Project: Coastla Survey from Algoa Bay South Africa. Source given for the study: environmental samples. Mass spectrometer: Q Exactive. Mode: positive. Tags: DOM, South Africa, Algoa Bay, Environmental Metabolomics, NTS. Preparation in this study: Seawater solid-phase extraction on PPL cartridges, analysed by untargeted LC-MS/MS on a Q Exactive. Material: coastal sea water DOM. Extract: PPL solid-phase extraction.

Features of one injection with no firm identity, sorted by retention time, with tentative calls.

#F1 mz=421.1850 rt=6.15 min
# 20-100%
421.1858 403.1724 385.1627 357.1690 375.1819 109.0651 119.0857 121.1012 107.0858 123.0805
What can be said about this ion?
Likely formula C22H28O8 ([M+H]+, ion C22H29O8+). Confidence 0.83.
Peak assignments: 107.0858 C8H11+ | 109.0651 C7H9O+ | 119.0857 C9H11+ | 121.1012 C9H13+ | 123.0805 C8H11O+ | 375.1819 C21H27O6+ loss of CH2O2 | 421.1858 precursor

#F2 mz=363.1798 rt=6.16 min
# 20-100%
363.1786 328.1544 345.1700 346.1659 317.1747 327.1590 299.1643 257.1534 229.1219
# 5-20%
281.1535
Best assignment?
Likely formula C20H26O6 ([M+H]+, ion C20H27O6+). Confidence 0.90.
Peak assignments: 229.1219 C15H17O2+ loss of C5H10O4 | 257.1534 C17H21O2+ loss of C3H6O4 | 281.1535 C19H21O2+ loss of CH6O4 | 299.1643 C19H23O3+ loss of CH2O2 + H2O | 317.1747 C19H25O4+ loss of CH2O2 | 327.1590 C20H23O4+ loss of 2 H2O | 345.1700 C20H25O5+ loss of H2O | 363.1786 precursor

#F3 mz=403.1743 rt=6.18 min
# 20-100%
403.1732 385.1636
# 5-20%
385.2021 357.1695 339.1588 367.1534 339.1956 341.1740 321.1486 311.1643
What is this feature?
Neutral losses: 2 H2O to 367.1534, CH2O2 to 357.1695, CH2O2 + H2O to 339.1588.

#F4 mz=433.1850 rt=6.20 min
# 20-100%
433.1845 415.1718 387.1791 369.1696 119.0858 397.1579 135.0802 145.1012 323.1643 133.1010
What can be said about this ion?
Likely formula C23H28O8 ([M+H]+, ion C23H29O8+). Confidence 0.86.
Peak assignments: 119.0858 C9H11+ | 323.1643 C21H23O3+ loss of C2H6O5 | 369.1696 C22H25O5+ loss of CH2O2 + H2O | 433.1845 precursor

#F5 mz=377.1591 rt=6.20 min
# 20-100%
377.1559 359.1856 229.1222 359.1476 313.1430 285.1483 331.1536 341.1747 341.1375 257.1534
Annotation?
Likely formula C20H24O7 ([M+H]+, ion C20H25O7+). Confidence 0.72.
Peak assignments: 229.1222 C15H17O2+ loss of C5H8O5 | 257.1534 C17H21O2+ loss of C3H4O5 | 285.1483 C18H21O3+ loss of C2H4O4 | 313.1430 C19H21O4+ loss of CH2O2 + H2O | 331.1536 C19H23O5+ loss of CH2O2 | 377.1559 precursor

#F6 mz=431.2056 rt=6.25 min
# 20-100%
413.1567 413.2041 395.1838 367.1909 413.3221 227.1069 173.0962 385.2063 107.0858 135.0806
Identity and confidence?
Likely formula C24H30O7 ([M+H]+, ion C24H31O7+). Confidence 0.92.
Peak assignments: 107.0858 C8H11+ | 173.0962 C12H13O+ | 227.1069 C15H15O2+ | 367.1909 C23H27O4+ loss of CH2O2 + H2O
Structure candidates for C24H30O7 [M+H]+, most likely first: 0.19 Terretonin C, C=C1CC2(O)C3(C)CCC(=O)C(C)(C)C3=C(O)C(=O)C2(C)C2C(=O)OC(C)C(=O)C12C | 0.05 CC1OC2OC(=O)C3(C)CC4=C(CO)C5=C(CCC4(C)C(C1=O)C23)C(C)(C)OC(=O)C5 | 0.76 other

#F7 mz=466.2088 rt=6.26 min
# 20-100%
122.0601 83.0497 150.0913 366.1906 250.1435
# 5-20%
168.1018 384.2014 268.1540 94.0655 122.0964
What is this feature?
Low-mass fragments fit 150.0913 C9H12NO+, 122.0964 C8H12N+, 122.0601 C7H8NO+, 94.0655 C6H8N+, 83.0497 C5H7O+.

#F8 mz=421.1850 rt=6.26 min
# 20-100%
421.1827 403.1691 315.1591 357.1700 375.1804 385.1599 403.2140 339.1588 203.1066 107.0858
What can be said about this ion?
Neutral losses: CH2O2 to 375.1804, CH2O2 + H2O to 357.1700. Low-mass fragments fit 107.0858 C8H11+.

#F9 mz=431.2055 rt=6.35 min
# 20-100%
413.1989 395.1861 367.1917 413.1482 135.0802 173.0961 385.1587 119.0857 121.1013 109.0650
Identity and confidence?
Likely formula C24H30O7 ([M+H]+, ion C24H31O7+). Confidence 0.85.
Peak assignments: 109.0650 C7H9O+ | 119.0857 C9H11+ | 121.1013 C9H13+ | 173.0961 C12H13O+ | 367.1917 C23H27O4+ loss of CH2O2 + H2O | 395.1861 C24H27O5+ loss of 2 H2O

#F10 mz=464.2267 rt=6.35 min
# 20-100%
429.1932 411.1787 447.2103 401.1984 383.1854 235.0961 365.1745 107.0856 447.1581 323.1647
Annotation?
Likely formula C24H30O8 ([M+NH4]+, ion C24H34NO8+). Confidence 0.76.
Peak assignments: 107.0856 C8H11+ | 235.0961 C13H15O4+ | 323.1647 C21H23O3+ loss of C3H11NO5 | 365.1745 C23H25O4+ loss of CH9NO4 | 383.1854 C23H27O5+ loss of CH7NO3

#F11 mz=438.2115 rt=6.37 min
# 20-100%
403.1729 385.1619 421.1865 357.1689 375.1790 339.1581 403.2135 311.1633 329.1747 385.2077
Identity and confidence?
Likely formula C22H28O8 ([M+NH4]+, ion C22H32NO8+).

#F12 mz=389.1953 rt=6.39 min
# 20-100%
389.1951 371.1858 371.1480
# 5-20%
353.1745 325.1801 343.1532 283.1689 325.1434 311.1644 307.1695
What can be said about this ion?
Likely formula C22H28O6 ([M+H]+, ion C22H29O6+). Confidence 0.85.
Peak assignments: 283.1689 C19H23O2+ loss of C3H6O4 | 307.1695 C21H23O2+ loss of CH6O4 | 311.1644 C20H23O3+ loss of C2H6O3 | 325.1434 C20H21O4+ loss of C2H8O2 | 325.1801 C21H25O3+ loss of CH2O2 + H2O | 353.1745 C22H25O4+ loss of 2 H2O | 371.1858 C22H27O5+ loss of H2O | 389.1951 precursor
Structure candidates for C22H28O6 [M+H]+, most likely first: 0.22 Quassin, COC1=CC(C)C2CC3OC(=O)CC4C(C)=C(OC)C(=O)C(C2(C)C1=O)C34C | 0.11 CC(C)C12OC1CC1(O)C3(C)CCC4=C(COC4=O)C3CC3OC31C2CC=O | 0.07 COC1=CC(C)C2CC3OC(=O)C=C4C(C)C5OCOC5C(C43C)C2(C)C1=O | 0.04 CC12CCC(=O)C=C1CCC1C2C(=O)CC2(C)C1CCC21OC(=O)C(O)C1O | 0.56 other

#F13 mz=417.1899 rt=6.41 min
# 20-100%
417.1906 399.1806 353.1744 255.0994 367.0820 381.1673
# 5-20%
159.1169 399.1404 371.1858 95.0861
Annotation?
Likely formula C23H28O7 ([M+H]+, ion C23H29O7+). Confidence 0.81.
Peak assignments: 95.0861 C7H11+ | 159.1169 C12H15+ | 353.1744 C22H25O4+ loss of CH2O2 + H2O | 371.1858 C22H27O5+ loss of CH2O2 | 399.1806 C23H27O6+ loss of H2O | 417.1906 precursor

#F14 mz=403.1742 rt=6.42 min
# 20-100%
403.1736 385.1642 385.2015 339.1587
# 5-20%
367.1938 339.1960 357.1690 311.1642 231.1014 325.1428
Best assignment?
Likely formula C22H26O7 ([M+H]+, ion C22H27O7+). This scan alone may not settle the call. Confidence 0.77.
Peak assignments: 231.1014 C14H15O3+ loss of C8H12O4 | 311.1642 C20H23O3+ loss of C2H4O4 | 339.1587 C21H23O4+ loss of CH2O2 + H2O | 385.1642 C22H25O6+ loss of H2O | 403.1736 precursor

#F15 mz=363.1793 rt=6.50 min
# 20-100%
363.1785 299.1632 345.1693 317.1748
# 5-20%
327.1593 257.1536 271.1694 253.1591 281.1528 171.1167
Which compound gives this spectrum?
Neutral losses: H2O to 345.1693, 2 H2O to 327.1593, CH2O2 to 317.1748, CH2O2 + H2O to 299.1632. Low-mass fragments fit 171.1167 C13H15+.
